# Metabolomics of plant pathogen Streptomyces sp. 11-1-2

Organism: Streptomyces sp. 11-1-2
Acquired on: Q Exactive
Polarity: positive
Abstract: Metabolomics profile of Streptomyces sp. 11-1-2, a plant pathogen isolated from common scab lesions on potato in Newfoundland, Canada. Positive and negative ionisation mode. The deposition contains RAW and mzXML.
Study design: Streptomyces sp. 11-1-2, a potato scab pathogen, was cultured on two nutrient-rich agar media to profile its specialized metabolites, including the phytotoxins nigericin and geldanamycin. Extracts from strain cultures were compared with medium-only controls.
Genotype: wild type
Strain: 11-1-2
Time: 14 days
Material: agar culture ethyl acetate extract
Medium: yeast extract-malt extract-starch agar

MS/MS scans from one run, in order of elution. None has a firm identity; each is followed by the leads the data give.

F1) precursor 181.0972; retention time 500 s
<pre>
[123.081,999] C8H11O+ loss of CH2N2O
[95.086,405] C7H11+ loss of C2H2N2O2
[123.117,322]
[137.097,306]
[81.070,180] C6H9+
[165.091,173]
[119.086,163]
[109.065,134] C7H9O+ loss of C2H4N2O
[165.103,128]
[91.055,127] C7H7+ loss of C2H6N2O2
[135.092,116] C8H11N2+ loss of CH2O2
[109.102,114] C8H13+ loss of CN2O2
[93.070,110] C7H9+ loss of C2H4N2O2
[141.127,106]
</pre>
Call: Ion formula probably C9H13N2O2+.

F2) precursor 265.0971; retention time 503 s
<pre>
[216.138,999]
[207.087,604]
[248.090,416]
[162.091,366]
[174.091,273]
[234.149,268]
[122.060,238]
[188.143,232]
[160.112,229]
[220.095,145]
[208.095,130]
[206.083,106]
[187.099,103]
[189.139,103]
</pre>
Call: Ion formula C16H13N2O2+; adduct and structure open. A better scan would help confirm this. Some main peaks are unassigned, so the spectrum may be mixed.

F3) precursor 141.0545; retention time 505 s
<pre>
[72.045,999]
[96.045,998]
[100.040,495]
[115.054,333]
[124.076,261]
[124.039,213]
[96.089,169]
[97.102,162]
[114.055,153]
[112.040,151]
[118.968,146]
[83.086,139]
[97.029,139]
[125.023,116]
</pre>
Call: Likely formula C7H8O3 ([M+H]+, ion C7H9O3+). Some main peaks are unassigned, so the spectrum may be mixed.

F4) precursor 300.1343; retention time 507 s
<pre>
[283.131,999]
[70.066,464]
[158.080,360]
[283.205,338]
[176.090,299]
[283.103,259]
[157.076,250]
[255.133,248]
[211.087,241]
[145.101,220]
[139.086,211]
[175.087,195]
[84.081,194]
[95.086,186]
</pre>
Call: By mass alone: 157.076 C10H9N2+, 145.101 C11H13+, 139.086 C7H11N2O+, 95.086 C7H11+, 84.081 C5H10N+. Possible markers: 84.081 (lysine or pipecolate immonium).

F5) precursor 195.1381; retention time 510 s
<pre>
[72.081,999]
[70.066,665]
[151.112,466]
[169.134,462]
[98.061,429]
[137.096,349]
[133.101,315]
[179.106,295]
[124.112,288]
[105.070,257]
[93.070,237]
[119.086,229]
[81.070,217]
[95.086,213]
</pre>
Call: By mass alone: 151.112 C10H15O+, 137.096 C9H13O+, 133.101 C10H13+, 124.112 C8H14N+, 119.086 C9H11+, 105.070 C8H9+, 95.086 C7H11+, 93.070 C7H9+, 81.070 C6H9+.

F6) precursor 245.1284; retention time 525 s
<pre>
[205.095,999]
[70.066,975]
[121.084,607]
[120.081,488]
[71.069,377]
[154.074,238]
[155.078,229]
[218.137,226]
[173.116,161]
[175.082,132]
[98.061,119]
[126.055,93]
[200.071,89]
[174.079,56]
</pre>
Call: [M+H]+ of C14H16N2O2; probably cyclo(L-Phe-D-Pro), O=C1NC(Cc2ccccc2)C(=O)N2CCCC12 or a near isomer. Some main peaks are unassigned, so the spectrum may be mixed.

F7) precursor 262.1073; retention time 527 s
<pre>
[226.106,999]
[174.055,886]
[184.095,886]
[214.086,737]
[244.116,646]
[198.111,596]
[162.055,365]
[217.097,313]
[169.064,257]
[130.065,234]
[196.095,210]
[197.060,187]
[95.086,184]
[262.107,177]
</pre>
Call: Ion formula probably C14H16NO4+.

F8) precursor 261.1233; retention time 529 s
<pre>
[136.051,999]
[95.086,763] C7H11+
[227.118,627]
[81.070,615] C6H9+
[120.056,571]
[173.108,552] C11H13N2+ loss of C3H4O3
[185.108,543] C12H13N2+ loss of C2H4O3
[107.086,533] C8H11+
[93.070,529] C7H9+
[245.127,512]
[163.112,489] C11H15O+ loss of C3H2N2O2
[109.101,467] C8H13+
[199.124,447] C13H15N2+ loss of CH2O3
[121.101,400] C9H13+
</pre>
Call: Ion formula probably C14H17N2O3+. This spectrum alone may not be enough to confirm it.
Chance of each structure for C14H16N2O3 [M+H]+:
  O=C(O)CCCNCC(=O)c1c[nH]c2ccccc12 (in silico), p=0.10
  N-(4-acetylphenyl)-2-(2-oxopyrrolidin-1-yl)acetamide, CC(=O)c1ccc(NC(=O)CN2CCCC2=O)cc1, p=0.05
  other, p=0.85

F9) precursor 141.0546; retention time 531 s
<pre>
[141.055,999] C7H9O3+ precursor
[95.086,354]
[123.044,352] C7H7O2+ loss of H2O
[95.050,120] C6H7O+ loss of CH2O2
[85.065,87] C5H9O+ loss of C2O2
[81.070,83]
[83.013,42] C4H3O2+ loss of C3H6O
[123.081,38]
[113.096,29]
[79.055,24] C6H7+ loss of CH2O3
[93.070,24]
[126.031,21]
[71.050,20] C4H7O+ loss of C3H2O2
[101.024,19] C4H5O3+ loss of C3H4
</pre>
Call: Ion formula C7H9O3+; adduct and structure open.

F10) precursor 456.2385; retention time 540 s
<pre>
[159.117,999] C12H15+
[172.088,711] C12H12O+•
[107.086,675] C8H11+
[187.112,630] C13H15O+
[424.212,610] C25H30NO5+ loss of CH4O
[406.201,455] C25H28NO4+ loss of CH6O2
[131.086,309] C10H11+
[105.070,259] C8H9+
[119.086,200] C9H11+
[169.101,171] C13H13+
[91.055,168] C7H7+
[204.138,167] C13H18NO+
[144.093,164] C11H12+•
[98.060,159] C5H8NO+
</pre>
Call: Ion formula probably C26H34NO6+.
Chance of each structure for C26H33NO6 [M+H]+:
  COC1C=CC=CC=CCC(O)C(C)C(O)C(C)=CCCC2=CC(=O)C=C(NC(=O)C1)C2=O, p=0.19
  other, p=0.81

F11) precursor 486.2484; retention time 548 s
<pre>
[159.117,999] C12H15+
[107.086,767] C8H11+
[187.112,739] C13H15O+
[172.088,648] C12H12O+•
[173.093,497]
[160.120,480]
[105.070,480] C8H9+
[131.086,451] C10H11+
[119.086,420] C9H11+
[247.116,393]
[75.045,381] C3H7O2+
[188.116,376]
[455.225,372]
[93.070,334] C7H9+
</pre>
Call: Ion formula probably C27H36NO7+.

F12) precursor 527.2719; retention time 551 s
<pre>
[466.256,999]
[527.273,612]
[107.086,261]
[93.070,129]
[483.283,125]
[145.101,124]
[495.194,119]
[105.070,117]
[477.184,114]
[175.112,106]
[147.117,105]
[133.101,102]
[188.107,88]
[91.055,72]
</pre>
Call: Precursor loses CO2 to 483.283. By mass alone: 147.117 C11H15+, 145.101 C11H13+, 133.101 C10H13+, 107.086 C8H11+, 105.070 C8H9+, 93.070 C7H9+, 91.055 C7H7+.

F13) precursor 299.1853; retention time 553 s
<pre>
[281.092,999]
[127.112,940] C8H15O+
[155.107,485] C9H15O2+
[135.080,206] C9H11O+
[235.087,199]
[107.086,175] C8H11+
[71.050,167] C4H7O+
[213.127,160] C15H17O+ loss of CH10O4
[253.097,151]
[185.070,139]
[81.070,130] C6H9+
[95.086,127] C7H11+
[119.086,120] C9H11+
[263.081,120]
</pre>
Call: Likely formula C16H26O5 ([M+H]+, ion C16H27O5+).
Chance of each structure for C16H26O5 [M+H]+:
  Artemether, COC1OC2OC3(C)CCC4C(C)CCC(C1C)C24OO3, p=0.17
  other, p=0.83

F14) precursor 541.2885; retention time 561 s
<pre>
[480.272,999] C27H39NNaO5+ loss of CH3NO2
[541.288,654] C28H42N2NaO7+ precursor
[107.086,361] C8H11+
[93.070,135] C7H9+
[497.298,114]
[189.127,94] C13H17O+
[161.132,93] C12H17+
[119.086,83] C9H11+
[450.261,65] C26H37NNaO4+ loss of C2H5NO3
[188.107,63] C12H14NO+
[105.070,58] C8H9+
[133.101,56] C10H13+
[448.246,46] C26H35NNaO4+ loss of C2H7NO3
[91.055,35]
</pre>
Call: Tentatively COC1CCC=C(C)C(=O)Nc2ccc(O)c(c2)CC(C)CC(OC)C(O)C(C)C=C(C)C1OC(N)=O or a related isomer (C28H42N2O7, [M+Na]+).

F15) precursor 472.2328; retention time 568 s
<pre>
[152.034,999] C7H6NO3+
[124.039,306] C6H6NO2+
[154.050,249] C7H8NO3+
[340.144,245]
[280.122,219]
[192.102,199] C11H14NO2+
[107.086,177] C8H11+
[173.096,175] C12H13O+
[178.086,173] C10H12NO2+
[159.117,172] C12H15+
[126.055,162] C6H8NO2+
[119.086,154] C9H11+
[176.071,144] C10H10NO2+
[105.070,140] C8H9+
</pre>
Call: Ion formula probably C26H34NO7+.
